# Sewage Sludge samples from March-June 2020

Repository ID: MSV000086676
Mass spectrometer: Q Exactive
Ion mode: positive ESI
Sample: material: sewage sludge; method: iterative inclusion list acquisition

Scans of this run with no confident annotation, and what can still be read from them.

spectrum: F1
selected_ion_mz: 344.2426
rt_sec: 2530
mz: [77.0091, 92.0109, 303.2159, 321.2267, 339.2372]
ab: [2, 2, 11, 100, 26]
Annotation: Tentative composition C18H34NO5+. Some main peaks are unassigned, so the spectrum may be mixed.

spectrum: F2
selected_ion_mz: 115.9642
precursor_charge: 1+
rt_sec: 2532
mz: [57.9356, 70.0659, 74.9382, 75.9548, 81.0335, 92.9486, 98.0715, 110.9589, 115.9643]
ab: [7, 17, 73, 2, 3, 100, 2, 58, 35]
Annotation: Likely inorganic or metal-containing ion.

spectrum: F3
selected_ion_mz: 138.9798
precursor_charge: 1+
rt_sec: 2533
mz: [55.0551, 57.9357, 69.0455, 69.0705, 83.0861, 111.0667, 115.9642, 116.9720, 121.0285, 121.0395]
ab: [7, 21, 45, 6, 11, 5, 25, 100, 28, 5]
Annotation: Likely inorganic or metal-containing ion.

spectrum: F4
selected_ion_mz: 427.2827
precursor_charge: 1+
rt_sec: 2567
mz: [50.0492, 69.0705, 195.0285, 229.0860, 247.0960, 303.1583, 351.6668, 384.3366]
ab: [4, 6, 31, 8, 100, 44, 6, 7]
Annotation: Tentative composition C25H40NaO4+. This ion alone may not settle the call.

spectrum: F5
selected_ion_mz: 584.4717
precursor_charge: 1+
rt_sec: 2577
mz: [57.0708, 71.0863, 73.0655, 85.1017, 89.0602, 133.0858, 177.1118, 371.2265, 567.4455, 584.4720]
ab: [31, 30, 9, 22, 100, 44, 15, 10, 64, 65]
annotation: ["C4H9+", "C5H11+", "C4H9O+", "C6H13+", "C4H9O2+", "C6H13O3+", "C8H17O4+", null, null, "precursor"]
Annotation: [M+NH4]+ of C30H62O9; a weak lead is CCCCCCCCCCCCCCOCCOCCOCCOCCOCCOCCOCCOCCO or something close to it. Likely class: Organooxygen compounds.
Candidates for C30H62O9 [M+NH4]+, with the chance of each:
CCCCCCCCCCCCCCOCCOCCOCCOCCOCCOCCOCCOCCO (62%)
none of these (38%)

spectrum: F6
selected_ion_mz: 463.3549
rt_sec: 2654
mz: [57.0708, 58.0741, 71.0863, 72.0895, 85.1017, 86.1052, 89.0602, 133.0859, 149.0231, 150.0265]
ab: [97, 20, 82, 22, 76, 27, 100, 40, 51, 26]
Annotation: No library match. Formula: undetermined. Fragments with one fitting formula: 133.0859 C6H13O3+, 89.0602 C4H9O2+, 85.1017 C6H13+. Possible markers: 133.0859 (polyethylene glycol unit), 89.0602 (polyethylene glycol unit).

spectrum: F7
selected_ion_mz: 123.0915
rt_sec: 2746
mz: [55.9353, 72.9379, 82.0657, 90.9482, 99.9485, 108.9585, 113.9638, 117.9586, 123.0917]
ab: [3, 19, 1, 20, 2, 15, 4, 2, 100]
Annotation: Tentative composition C7H11N2+. The call may need more than this one scan.

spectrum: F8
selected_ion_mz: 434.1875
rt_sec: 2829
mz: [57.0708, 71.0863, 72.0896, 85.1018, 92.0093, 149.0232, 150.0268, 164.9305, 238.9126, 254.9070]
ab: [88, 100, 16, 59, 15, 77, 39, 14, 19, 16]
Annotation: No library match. Formula: undetermined. Fragments with one fitting formula: 85.1018 C6H13+, 71.0863 C5H11+.

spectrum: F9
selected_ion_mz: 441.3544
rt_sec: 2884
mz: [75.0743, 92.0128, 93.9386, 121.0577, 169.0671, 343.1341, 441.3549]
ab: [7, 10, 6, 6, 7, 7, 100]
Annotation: Tentative composition C24H50NaO5+. This ion alone may not settle the call.

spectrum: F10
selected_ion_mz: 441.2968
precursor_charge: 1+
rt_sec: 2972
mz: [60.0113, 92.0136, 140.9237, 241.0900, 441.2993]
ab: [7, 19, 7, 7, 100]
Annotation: Composition C26H42NaO4+; not identified further. This ion alone may not settle the call.

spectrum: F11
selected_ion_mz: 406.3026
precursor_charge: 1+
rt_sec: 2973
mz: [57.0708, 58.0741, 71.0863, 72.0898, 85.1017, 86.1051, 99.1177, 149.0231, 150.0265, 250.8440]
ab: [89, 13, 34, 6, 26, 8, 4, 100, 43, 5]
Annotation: [M+H]+ of C25H40O4; a weak lead is 2-O-(7-methyloctyl) 1-O-octyl benzene-1,2-dicarboxylate, CCCCCCCCOC(=O)c1ccccc1C(=O)OCCCCCCC(C)C or something close to it. Likely class: Benzene and substituted derivatives. The selected precursor is its M+1 isotope peak.

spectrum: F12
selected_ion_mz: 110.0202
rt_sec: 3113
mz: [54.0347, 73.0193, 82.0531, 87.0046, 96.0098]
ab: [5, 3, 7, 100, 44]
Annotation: Reads as magnesium adduct ion (MgC2H4N3O+). This scan alone may not settle the call.

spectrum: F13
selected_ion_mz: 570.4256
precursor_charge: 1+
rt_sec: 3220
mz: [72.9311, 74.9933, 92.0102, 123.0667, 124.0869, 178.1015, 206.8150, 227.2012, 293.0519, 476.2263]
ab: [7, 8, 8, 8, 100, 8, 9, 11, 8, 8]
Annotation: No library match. Formula: undetermined. Fragments with one fitting formula: 124.0869 C6H10N3+, 123.0667 C5H7N4+.
